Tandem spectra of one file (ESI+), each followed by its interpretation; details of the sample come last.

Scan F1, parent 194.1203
strong (>30%): 194.1207 [C11H16NO2+ precursor]
medium (5-30%): 188.9655 170.9781 135.0446 [C8H7O2+ (loss of C3H9N)] 120.0854 95.0838 83.0891 83.0502 [C5H7O+ (loss of C6H9NO)]
weak (<5%): 183.0289 119.0500 [C8H7O+ (loss of C3H9NO)]
Interpretation: Composition C11H16NO2+; not identified further. This scan alone may not settle the call. Estimated probability 0.92. Retention time: 490 s.

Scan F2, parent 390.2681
strong (>30%): 390.2670 [C20H40NO4S+ precursor] 126.0226 [C2H8NO3S+]
medium (5-30%): 355.2806 347.2215 338.2288 335.1963 265.2566 [C18H33O+ (loss of C2H7NO3S)] 169.1247 [C10H17O2+] 130.0758 95.0859 [C7H11+] 81.0700 [C6H9+]
weak (<5%): 388.7380 374.2846 257.1964 247.2428 235.1056 229.1430 229.0186 227.0974 219.1400 215.1789 207.0907 182.1099 176.1498 134.1084 119.0860 [C9H11+] 109.9201 93.0338
Interpretation: A weak lead: FA 18:1 amide of taurine, C20H39NO4S, [M+H]+. Estimated probability 0.58. Retention time: 491 s.

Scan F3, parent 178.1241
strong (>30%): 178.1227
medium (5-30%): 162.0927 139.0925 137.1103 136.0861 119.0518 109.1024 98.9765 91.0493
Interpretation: Ion formula probably C11H16NO+. This scan alone may not settle the call. Retention time: 491 s.

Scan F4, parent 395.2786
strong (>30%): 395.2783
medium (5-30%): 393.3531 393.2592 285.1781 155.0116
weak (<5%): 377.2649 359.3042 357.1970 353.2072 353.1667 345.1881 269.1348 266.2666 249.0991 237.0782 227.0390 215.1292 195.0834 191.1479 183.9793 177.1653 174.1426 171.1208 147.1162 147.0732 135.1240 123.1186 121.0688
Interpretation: Losses from the precursor: HCl to 359.3042. Fragments with one fitting formula: 123.1186 C9H15+. No confident formula. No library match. Retention time: 492 s.

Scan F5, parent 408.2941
strong (>30%): 299.0609 136.0437 [C4H10NO2S+] 123.1181 [C9H15+] 121.1008 [C9H13+] 109.1020 [C8H13+] 95.0860 [C7H11+] 81.0695 [C6H9+]
medium (5-30%): 406.3606 392.3307 390.2628 380.2285 339.2261 317.1740 283.0438 280.2910 277.2175 [C18H29O2+ (loss of C6H13NS)] 273.2585 [C20H33+ (loss of C4H9NO2S)] 257.2638 253.2002 [C16H29S+ (loss of C8H13NO2)] 221.2235 149.0942 136.9320 136.0167 135.1192 [C10H15+] 122.1080 119.0749 107.0848 [C8H11+] 83.0866 [C6H11+]
Interpretation: C24H42NO2S+; most likely C24H41NO2S as [M+H]+. No structure assigned. Class: Prenol lipids. This scan alone may not settle the call. Estimated probability 0.89. Retention time: 493 s.
Chance of each structure for C24H41NO2S [M+H]+: 26% COC(=O)C(N)CSCC=C(C)CCC=C(C)CCC=C(C)CCC=C(C)C | 4% COC(=O)C(CS)NCC=C(C)CCC=C(C)CCC=C(C)CCC=C(C)C | 3% COC(=O)C(N)CSC(C=C(C)CCC=C(C)C)CC=C(C)CCC=C(C)C | 67% other

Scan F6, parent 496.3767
strong (>30%): 496.3778 [C25H55NO6P+ precursor] 494.3608 104.1069 [C5H14NO+]
medium (5-30%): 494.3040 184.0747 125.0018 [C2H6O4P+]
weak (<5%): 494.5703 493.3396 493.2619 477.3145 476.4093 449.7877 449.2327 341.0063 327.2923 [C20H39O3+ (loss of C5H16NO3P)] 305.1801 283.9819 245.1878 235.1034 183.1017 [C10H15O3+] 178.0766 166.0651 163.0733 137.0987 [C9H13O+] 135.1183 [C10H15+] 121.0626 105.1098 86.0956 [C5H12N+]
Interpretation: C25H55NO6P+; most likely C25H54NO6P as [M+H]+. No structure assigned. Estimated probability 0.78. Retention time: 494 s.

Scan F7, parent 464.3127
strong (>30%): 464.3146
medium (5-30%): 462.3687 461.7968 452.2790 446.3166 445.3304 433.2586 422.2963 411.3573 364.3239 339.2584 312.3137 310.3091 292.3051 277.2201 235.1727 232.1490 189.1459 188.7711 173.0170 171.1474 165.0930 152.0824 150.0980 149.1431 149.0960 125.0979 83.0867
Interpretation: Composition C23H47NO6P+; not identified further. This scan alone may not settle the call. Retention time: 494 s.

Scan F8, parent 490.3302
strong (>30%): 490.3315 [C25H49NO6P+ precursor] 488.3851 487.3773 318.3182 [C22H40N+ (loss of C3H9O6P)]
medium (5-30%): 488.3386 488.2891 481.2839 476.3536 473.3262 472.3297 416.2974 [C22H43NO4P+ (loss of C3H6O2)] 339.2927 [C21H39O3+ (loss of C4H10NO3P)] 337.3292 336.3297 [C22H42NO+ (loss of C3H7O5P)] 319.3214 318.2548 283.2583 272.1700 247.2535 186.0953 184.0770 [C12H10NO+] 155.0108 [C3H8O5P+] 140.9567 124.9996 [C2H6O4P+] 122.1071 121.0991 112.0541 104.1066 [C5H14NO+]
Interpretation: A weak lead: LPE O-20:3, C25H48NO6P, [M+H]+. This scan alone may not settle the call. Estimated probability 0.69. Retention time: 495 s.

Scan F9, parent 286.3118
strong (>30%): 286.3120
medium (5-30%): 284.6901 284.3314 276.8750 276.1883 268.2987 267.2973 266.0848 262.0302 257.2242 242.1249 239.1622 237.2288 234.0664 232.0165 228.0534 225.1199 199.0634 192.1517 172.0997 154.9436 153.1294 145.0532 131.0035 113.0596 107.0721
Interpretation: Ion formula probably C18H40NO+. This scan alone may not settle the call. Retention time: 495 s.

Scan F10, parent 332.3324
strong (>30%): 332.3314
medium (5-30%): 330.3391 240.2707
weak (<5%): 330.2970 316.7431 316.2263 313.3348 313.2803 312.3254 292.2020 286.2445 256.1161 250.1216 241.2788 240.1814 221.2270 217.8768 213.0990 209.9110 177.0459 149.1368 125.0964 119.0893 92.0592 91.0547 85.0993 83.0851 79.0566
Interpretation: Tentatively Benzyl-dimethyl-tetradecylammonium, CCCCCCCCCCCCCC[N+](C)(C)Cc1ccccc1 or a related isomer (C23H42N, [M]+). Retention time: 496 s.

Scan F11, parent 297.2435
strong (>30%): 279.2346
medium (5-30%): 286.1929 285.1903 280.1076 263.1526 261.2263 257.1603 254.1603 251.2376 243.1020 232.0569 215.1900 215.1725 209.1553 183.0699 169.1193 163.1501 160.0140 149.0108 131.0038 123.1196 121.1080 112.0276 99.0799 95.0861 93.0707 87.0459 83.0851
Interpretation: Composition C18H33O3+; not identified further. Much of the strong signal is not assigned to this ion. Retention time: 496 s.

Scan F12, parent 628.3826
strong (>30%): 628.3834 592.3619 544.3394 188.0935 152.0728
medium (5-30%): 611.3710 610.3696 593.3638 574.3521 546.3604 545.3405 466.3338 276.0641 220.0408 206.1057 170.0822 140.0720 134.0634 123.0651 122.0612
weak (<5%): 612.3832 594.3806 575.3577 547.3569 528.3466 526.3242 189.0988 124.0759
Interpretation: Losses from the precursor: H2O to 610.3696, 2 H2O to 592.3619. Formula candidates: C31H54N3O10+ 0.43. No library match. Retention time: 498 s.

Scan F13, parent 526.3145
strong (>30%): 524.3724 341.3063 [C21H41O3+ (loss of C3H8NO6P)] 184.0755
medium (5-30%): 526.3160 [C24H49NO9P+ precursor] 508.3042 [C24H47NO8P+ (loss of H2O)] 506.3602 421.2721 [C21H42O6P+ (loss of C3H7NO3)] 342.3123 185.0802 155.0135 125.0003 [C2H6O4P+] 106.0500 [C3H8NO3+] 104.1073 [C5H14NO+] 88.0389 [C3H6NO2+]
weak (<5%): 524.2825 422.2675 355.3116 354.3019 [C21H40NO3+ (loss of C3H9O6P)] 343.3215 258.1102 173.0216 [C3H10O6P+] 166.0656 86.0957
Interpretation: Composition C24H49NO9P+; not identified further. Estimated probability 1.00. Retention time: 504 s.

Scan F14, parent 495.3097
strong (>30%): 495.3110 [C24H48O8P+ precursor] 229.0506 155.0121
medium (5-30%): 465.3647 456.3504 450.2617 410.3145 394.3133 386.0399 362.3035 327.2917 [C20H39O3+ (loss of C4H9O5P)] 318.1934 251.2080 249.2656 247.0568 246.9891 238.2560 237.1325 230.0489 203.0669 [C5H16O6P+] 184.0741 173.0217 [C3H10O6P+] 156.0163 151.1502 [C11H19+] 128.0688 109.1020 [C8H13+] 104.1061 95.0870 [C7H11+]
Interpretation: A weak lead: LPG O-18:2, C24H47O8P, [M+H]+. Estimated probability 0.55. Retention time: 505 s.

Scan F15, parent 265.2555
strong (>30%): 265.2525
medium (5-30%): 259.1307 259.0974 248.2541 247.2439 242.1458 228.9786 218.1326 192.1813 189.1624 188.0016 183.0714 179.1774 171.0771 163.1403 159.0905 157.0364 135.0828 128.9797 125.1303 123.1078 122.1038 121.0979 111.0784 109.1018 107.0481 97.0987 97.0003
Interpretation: Ion formula probably C18H33O+. This scan alone may not settle the call. Retention time: 508 s.

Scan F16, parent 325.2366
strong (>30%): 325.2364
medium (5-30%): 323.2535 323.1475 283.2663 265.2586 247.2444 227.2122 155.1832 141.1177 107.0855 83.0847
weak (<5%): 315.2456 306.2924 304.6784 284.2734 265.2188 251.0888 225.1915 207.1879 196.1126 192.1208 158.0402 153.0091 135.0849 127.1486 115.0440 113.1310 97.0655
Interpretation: Composition C17H34NaO4+; not identified further. This ion alone may not settle the call. Retention time: 509 s.

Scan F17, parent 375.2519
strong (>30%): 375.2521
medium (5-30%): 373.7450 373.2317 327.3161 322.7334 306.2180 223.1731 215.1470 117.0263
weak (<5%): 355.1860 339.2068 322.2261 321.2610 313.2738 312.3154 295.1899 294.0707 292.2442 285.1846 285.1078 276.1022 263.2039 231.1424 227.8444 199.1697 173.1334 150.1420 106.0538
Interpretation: Ion formula probably C21H36NaO4+. This scan alone may not settle the call. Retention time: 509 s.

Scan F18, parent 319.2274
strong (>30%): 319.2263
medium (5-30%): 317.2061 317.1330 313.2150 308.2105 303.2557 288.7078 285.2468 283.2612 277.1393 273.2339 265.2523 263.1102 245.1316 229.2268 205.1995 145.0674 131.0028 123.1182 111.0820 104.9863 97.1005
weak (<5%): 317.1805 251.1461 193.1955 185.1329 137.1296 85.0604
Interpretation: Ion formula probably C20H31O3+. This scan alone may not settle the call. Retention time: 509 s.

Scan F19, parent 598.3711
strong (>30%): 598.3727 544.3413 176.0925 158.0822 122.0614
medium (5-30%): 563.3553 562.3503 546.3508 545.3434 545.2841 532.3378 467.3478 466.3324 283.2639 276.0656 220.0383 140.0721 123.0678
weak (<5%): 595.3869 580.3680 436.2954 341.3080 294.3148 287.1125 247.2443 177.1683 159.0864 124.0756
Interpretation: Losses from the precursor: 2 H2O to 562.3503, 3 H2O to 544.3413, C5H8O4 to 466.3324. No confident formula. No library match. Retention time: 510 s.

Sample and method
Sample origin: Mus musculus
Mass spectrometer: maXis
Preparation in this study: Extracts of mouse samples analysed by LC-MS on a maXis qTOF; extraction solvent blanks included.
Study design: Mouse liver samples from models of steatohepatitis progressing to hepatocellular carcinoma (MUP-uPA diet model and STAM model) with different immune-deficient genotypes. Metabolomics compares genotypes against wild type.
Genotype: Cd8a knockout
Model: MUP-uPA
Study: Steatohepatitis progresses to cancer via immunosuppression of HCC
